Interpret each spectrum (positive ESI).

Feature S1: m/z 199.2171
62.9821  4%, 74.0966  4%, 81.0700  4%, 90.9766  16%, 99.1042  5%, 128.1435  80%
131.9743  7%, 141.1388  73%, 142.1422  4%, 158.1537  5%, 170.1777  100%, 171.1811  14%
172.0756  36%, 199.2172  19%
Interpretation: Low-mass fragments fit 141.1388 C8H17N2+, 128.1435 C8H18N+. Tentative formulas, best first: C12H27N2+ (score 0.44, explains 52%). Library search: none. Observed at 403 s.

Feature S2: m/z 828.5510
57.0703  7% "C4H9+", 67.0545  7% "C5H7+", 71.0732  5%, 71.0858  6% "C5H11+", 79.0544  6% "C6H7+", 81.0699  5% "C6H9+"
86.0964  81% "C5H12N+", 91.0542  8% "C7H7+", 95.0855  7% "C7H11+", 109.1012  5% "C8H13+", 117.0699  4% "C9H9+", 146.9818  100% "C2H5NaO4P+"
184.0735  61%
Interpretation: Ion C46H80NNaO8P+, likely [M+Na]+ of C46H80NO8P; structure open. Likely class: Glycerophospholipids. Confidence 0.82. Observed at 405 s.

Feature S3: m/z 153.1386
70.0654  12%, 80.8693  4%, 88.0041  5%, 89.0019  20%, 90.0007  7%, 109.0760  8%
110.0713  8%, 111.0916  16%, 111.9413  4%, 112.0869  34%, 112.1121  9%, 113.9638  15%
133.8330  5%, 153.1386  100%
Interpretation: Composition C9H17N2+; not identified further. A better scan would help confirm this. Observed at 405 s.

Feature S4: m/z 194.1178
58.0655  17% "C3H8N+", 60.0448  7% "C2H6NO+", 78.0134  4%, 78.0691  5%, 89.0597  48%, 93.0697  7% "C7H9+"
107.0854  11% "C8H11+ loss of C3H5NO2", 109.1011  6% "C8H13+ loss of C3H3NO2", 113.9639  9%, 133.0863  7%, 135.0442  64% "C8H7O2+ loss of C3H9N", 135.1169  61% "C10H15+ loss of CHNO2"
136.1202  6%, 194.1178  100% "precursor"
Interpretation: Ion formula probably C11H16NO2+. Confidence 0.80. Observed at 406 s.
Candidates, with the chance of each: (3-carboxyphenyl)methyl-trimethylazanium, C[N+](C)(C)Cc1cccc(C(=O)O)c1 as [M]+, p=30%; (4-carboxyphenyl)methyl-trimethylazanium, C[N+](C)(C)Cc1ccc(C(=O)O)cc1 as [M]+, p=17%; 1,3-Benzodioxolylbutanamine, CCC(N)Cc1ccc2c(c1)OCO2 as [M+H]+, p=7%; not listed, p=46%

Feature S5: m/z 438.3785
89.0597  100%, 133.0860  55%, 134.0629  4%, 134.1656  5%, 151.0965  7% "C6H15O4+", 177.1122  8%
189.0647  5%, 195.1229  9% "C8H19O5+", 239.1488  63% "C10H23O6+", 240.1514  9%, 345.1840  5%
Interpretation: Ion C23H52NO6+, likely [M+NH4]+ of C23H48O6; structure open. Likely class: Organooxygen compounds. Confidence 0.89. Observed at 409 s.
Candidates for C23H48O6 [M+NH4]+, with the chance of each: 2-[2-[2-[2-(2-tridecoxyethoxy)ethoxy]ethoxy]ethoxy]ethanol, CCCCCCCCCCCCCOCCOCCOCCOCCOCCO, p=13%; CCCCCCCCCCCC(C)OCCOCCOCCOCCOCCO (in silico), p=8%; CCCCCCCC(CCCCC)OCCOCCOCCOCCOCCO, p=3%; not listed, p=76%

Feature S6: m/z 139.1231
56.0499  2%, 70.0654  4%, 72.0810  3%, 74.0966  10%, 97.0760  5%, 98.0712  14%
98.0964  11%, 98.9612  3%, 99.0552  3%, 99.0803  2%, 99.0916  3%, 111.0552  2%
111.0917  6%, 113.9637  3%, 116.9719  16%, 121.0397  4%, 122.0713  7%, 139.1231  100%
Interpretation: Ion formula probably C8H15N2+. The call may need more than this one scan. Observed at 410 s.

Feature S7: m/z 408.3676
54.9009  5%, 72.8966  6%, 72.9186  5%, 89.0597  100%, 90.9172  6%, 125.9360  7%
133.0861  45%, 151.0753  6%, 152.0553  7%, 195.1229  75% "C8H19O5+", 196.1263  7%, 229.0117  7%
231.0798  6%, 238.9931  6%, 269.9262  6%
Interpretation: [M+NH4]+ of C22H46O5; a weak lead is 2-[2-[2-(2-tetradecoxyethoxy)ethoxy]ethoxy]ethanol, CCCCCCCCCCCCCCOCCOCCOCCOCCO or something close to it. Likely class: Organooxygen compounds. Confidence 0.61. Observed at 417 s.
Candidates for C22H46O5 [M+NH4]+, with the chance of each: 2-[2-[2-(2-tetradecoxyethoxy)ethoxy]ethoxy]ethanol, CCCCCCCCCCCCCCOCCOCCOCCOCCO, p=61%; not listed, p=39%

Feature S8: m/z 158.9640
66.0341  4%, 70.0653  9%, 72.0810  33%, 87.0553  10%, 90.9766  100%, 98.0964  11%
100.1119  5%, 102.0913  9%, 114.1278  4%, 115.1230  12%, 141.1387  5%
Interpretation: Likely inorganic or metal-containing ion. A better scan would help confirm this. Confidence 0.78. Observed at 418 s.

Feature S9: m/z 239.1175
80.0496  4% "C5H6N+", 89.0596  5%, 90.9766  17%, 94.0651  3% "C6H8N+", 96.0806  4% "C6H10N+", 100.1121  31%
118.0651  6% "C8H8N+", 123.0806  3% "C8H11O+", 126.1278  6%, 133.0860  3%, 146.0602  30% "C9H8NO+ loss of C6H7N", 147.0681  26% "C9H9NO+•"
160.0753  5% "C10H10NO+ loss of C5H5N", 167.1540  9%, 198.0915  6% "C13H12NO+ loss of C2H3N", 211.1229  7% "C14H15N2+ loss of CO", 224.0938  3%, 239.1178  100% "precursor"
Interpretation: Ion C15H15N2O+, likely [M+H]+ of C15H14N2O; structure open. A better scan would help confirm this. Confidence 0.85. Observed at 420 s.
Candidates for C15H14N2O [M+H]+, with the chance of each: 1-methyl-3-(pyridin-4-ylmethyl)-3H-indol-2-one, CN1C(=O)C(Cc2ccncc2)c2ccccc21, p=9%; 1-methyl-3-(pyridin-3-ylmethyl)-3H-indol-2-one, CN1C(=O)C(Cc2cccnc2)c2ccccc21, p=3%; not listed, p=88%

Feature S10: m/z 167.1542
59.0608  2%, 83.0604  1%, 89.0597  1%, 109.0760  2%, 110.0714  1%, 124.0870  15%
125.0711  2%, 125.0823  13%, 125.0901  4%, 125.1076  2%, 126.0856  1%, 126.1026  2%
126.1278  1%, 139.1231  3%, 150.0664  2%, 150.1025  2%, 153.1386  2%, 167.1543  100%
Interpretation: Ion formula probably C10H19N2+. The call may need more than this one scan. Observed at 420 s.

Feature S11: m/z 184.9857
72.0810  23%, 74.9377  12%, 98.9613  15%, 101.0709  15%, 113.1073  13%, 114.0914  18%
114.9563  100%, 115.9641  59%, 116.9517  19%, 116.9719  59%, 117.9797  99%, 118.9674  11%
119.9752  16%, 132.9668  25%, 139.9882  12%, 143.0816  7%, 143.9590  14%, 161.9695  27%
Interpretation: No formula scored well. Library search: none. Observed at 421 s.

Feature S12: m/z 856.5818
57.0702  7% "C4H9+", 81.0700  7% "C6H9+", 86.0965  76% "C5H12N+", 91.0542  6% "C7H7+", 93.0697  6% "C7H9+", 95.0855  8% "C7H11+"
105.0699  7% "C8H9+", 125.0000  4%, 138.8951  4%, 146.9818  91% "C2H5NaO4P+", 184.0734  100%, 312.8634  4%
359.4006  4%, 393.1223  5%, 408.3242  4%, 444.6656  5%, 468.8520  4%, 534.4779  5%
Interpretation: Ion formula probably C48H84NNaO8P+. Likely class: Glycerophospholipids. Confidence 0.52. Observed at 422 s.

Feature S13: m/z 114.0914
54.0343  8% "C3H4N+ loss of C3H8O", 55.0547  12% "C4H7+ loss of C2H5NO", 56.0499  23% "C3H6N+ loss of C3H6O", 58.0655  11% "C3H8N+ loss of C3H4O", 59.0369  7%, 69.0450  30%
70.0654  31% "C4H8N+ loss of C2H4O", 72.0810  100% "C4H10N+ loss of C2H2O", 73.0762  66%, 74.0602  6% "C3H8NO+ loss of C3H4", 74.0966  11%, 83.0604  32%
86.0600  8% "C4H8NO+ loss of C2H4", 95.0602  8%, 96.0808  16% "C6H10N+ loss of H2O", 97.0759  18%, 98.0963  7%, 114.0914  47% "precursor"
Interpretation: Ion C6H12NO+, likely [M+H]+ of C6H11NO; structure open. Confidence 0.76. Observed at 423 s.

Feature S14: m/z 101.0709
58.0655  5% "C3H8N+ loss of HNCO", 59.0607  100% "C2H7N2+ loss of C2H2O", 60.0447  10% "C2H6NO+ loss of C2H3N", 74.0966  14%, 101.0709  7% "precursor"
Interpretation: Ion C4H9N2O+, likely [M+H]+ of C4H8N2O; structure open. Confidence 0.78. Observed at 426 s.
Candidates for C4H8N2O [M+H]+, with the chance of each: N-(1-aminoethenyl)acetamide, C=C(N)NC(C)=O, p=19%; N-(methyliminomethyl)acetamide, CN=CNC(C)=O, p=7%; not listed, p=74%

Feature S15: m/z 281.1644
52.9881  6%, 55.9271  6%, 69.0702  7% "C5H9+", 73.8854  6%, 102.1276  7%, 106.8482  6%
110.9941  6%, 124.9652  8%, 162.9762  7%, 188.1076  9% "C12H14NO+ loss of C6H7N", 225.1022  60% "C14H13N2O+ loss of C4H8", 226.1058  10%
238.1096  16% "C15H14N2O+•", 239.1176  37% "C15H15N2O+ loss of C3H6", 240.1216  8%, 241.8829  7%, 281.1642  100% "precursor"
Interpretation: Ion C18H21N2O+, likely [M+H]+ of C18H20N2O; structure open. Confidence 0.72. Observed at 427 s.
Candidates for C18H20N2O [M+H]+, with the chance of each: 3,3-dimethyl-9-(prop-2-enylamino)-2,4-dihydroacridin-1-one, C=CCNc1c2c(nc3ccccc13)CC(C)(C)CC2=O, p=14%; not listed, p=86%

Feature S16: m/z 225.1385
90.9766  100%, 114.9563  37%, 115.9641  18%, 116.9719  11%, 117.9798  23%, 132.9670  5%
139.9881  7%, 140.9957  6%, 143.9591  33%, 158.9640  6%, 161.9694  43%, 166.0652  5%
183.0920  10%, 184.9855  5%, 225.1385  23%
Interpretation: Ion formula probably C15H17N2+. The call may need more than this one scan. Some main peaks are unassigned, so the spectrum may be mixed. Observed at 427 s.

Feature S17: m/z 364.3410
52.0129  6%, 75.8733  6%, 89.0597  68%, 133.0859  17%, 151.0964  100% "C6H15O4+", 152.1002  6%
158.9298  8%, 244.9557  8%
Interpretation: [M+NH4]+ of C20H42O4; a weak lead is 2-[2-(2-tetradecoxyethoxy)ethoxy]ethanol, CCCCCCCCCCCCCCOCCOCCOCCO or something close to it. Likely class: Organooxygen compounds. Confidence 0.58. Observed at 429 s.
Candidates for C20H42O4 [M+NH4]+, with the chance of each: 2-[2-(2-tetradecoxyethoxy)ethoxy]ethanol, CCCCCCCCCCCCCCOCCOCCOCCO, p=58%; not listed, p=42%

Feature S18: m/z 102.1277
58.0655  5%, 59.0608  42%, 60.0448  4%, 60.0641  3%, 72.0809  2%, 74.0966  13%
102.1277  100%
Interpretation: Composition C6H16N+; not identified further. Observed at 430 s.

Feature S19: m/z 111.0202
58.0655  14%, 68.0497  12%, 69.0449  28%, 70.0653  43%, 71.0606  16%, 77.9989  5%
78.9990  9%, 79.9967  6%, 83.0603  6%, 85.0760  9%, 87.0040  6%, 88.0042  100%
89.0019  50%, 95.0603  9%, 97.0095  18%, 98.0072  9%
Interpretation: No formula scored well. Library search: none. Observed at 431 s.

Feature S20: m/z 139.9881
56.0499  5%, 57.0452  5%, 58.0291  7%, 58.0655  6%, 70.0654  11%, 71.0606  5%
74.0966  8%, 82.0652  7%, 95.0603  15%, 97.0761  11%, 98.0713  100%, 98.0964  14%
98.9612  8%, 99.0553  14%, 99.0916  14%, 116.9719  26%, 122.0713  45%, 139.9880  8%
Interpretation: No formula scored well. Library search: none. Observed at 435 s.

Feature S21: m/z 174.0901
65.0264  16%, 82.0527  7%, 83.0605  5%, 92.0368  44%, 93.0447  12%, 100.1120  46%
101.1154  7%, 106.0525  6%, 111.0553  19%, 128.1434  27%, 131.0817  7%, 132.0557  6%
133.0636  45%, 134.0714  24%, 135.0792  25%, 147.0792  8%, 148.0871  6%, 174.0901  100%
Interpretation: Mass differences fit HCN to 147.0792. Low-mass fragments fit 134.0714 C7H8N3+, 132.0557 C7H6N3+, 100.1120 C6H14N+. No formula scored well. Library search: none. Observed at 437 s.

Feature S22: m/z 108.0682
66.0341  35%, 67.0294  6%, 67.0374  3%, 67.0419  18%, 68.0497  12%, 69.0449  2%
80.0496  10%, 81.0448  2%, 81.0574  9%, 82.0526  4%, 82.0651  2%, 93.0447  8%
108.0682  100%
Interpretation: Mass differences fit HCN to 81.0574. Low-mass fragments fit 93.0447 C5H5N2+, 81.0448 C4H5N2+, 80.0496 C5H6N+, 69.0449 C3H5N2+, 68.0497 C4H6N+, 67.0294 C3H3N2+, 66.0341 C4H4N+. No formula scored well. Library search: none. Observed at 440 s.

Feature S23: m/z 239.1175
89.0596  6%, 90.9765  5%, 96.0807  3% "C6H10N+", 100.1120  20%, 118.0652  4% "C8H8N+", 123.0804  4% "C8H11O+"
126.1276  7%, 130.0657  3% "C9H8N+", 146.0600  28% "C9H8NO+ loss of C6H7N", 147.0680  29% "C9H9NO+•", 148.0710  3%, 158.0602  2% "C10H8NO+ loss of C5H7N"
160.0756  4% "C10H10NO+ loss of C5H5N", 167.1543  7%, 198.0914  7% "C13H12NO+ loss of C2H3N", 211.1228  6% "C14H15N2+ loss of CO", 224.0942  6% "C14H12N2O+•", 239.1176  100% "precursor"
Interpretation: Ion C15H15N2O+, likely [M+H]+ of C15H14N2O; structure open. A better scan would help confirm this. Confidence 0.84. Observed at 441 s.
Candidates for C15H14N2O [M+H]+, with the chance of each: 1-methyl-3-(pyridin-4-ylmethyl)-3H-indol-2-one, CN1C(=O)C(Cc2ccncc2)c2ccccc21, p=9%; 1-methyl-3-(pyridin-3-ylmethyl)-3H-indol-2-one, CN1C(=O)C(Cc2cccnc2)c2ccccc21, p=3%; not listed, p=88%

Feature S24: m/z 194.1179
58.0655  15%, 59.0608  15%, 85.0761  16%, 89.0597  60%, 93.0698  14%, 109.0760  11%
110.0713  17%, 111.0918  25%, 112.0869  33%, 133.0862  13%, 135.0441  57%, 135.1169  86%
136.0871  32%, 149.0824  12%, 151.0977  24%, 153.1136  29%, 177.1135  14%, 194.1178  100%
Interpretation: Ion formula probably C11H16NO2+. The call may need more than this one scan. Observed at 441 s.

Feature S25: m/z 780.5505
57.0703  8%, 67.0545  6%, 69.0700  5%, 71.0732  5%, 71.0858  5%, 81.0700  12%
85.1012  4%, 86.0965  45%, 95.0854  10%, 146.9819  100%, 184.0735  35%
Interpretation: Ion formula probably C44H79NO8P+. Some main peaks are unassigned, so the spectrum may be mixed. Observed at 442 s.

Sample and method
MS platform: Q Exactive
Run type: blank
Study: Mice GI lumen contents
Accession: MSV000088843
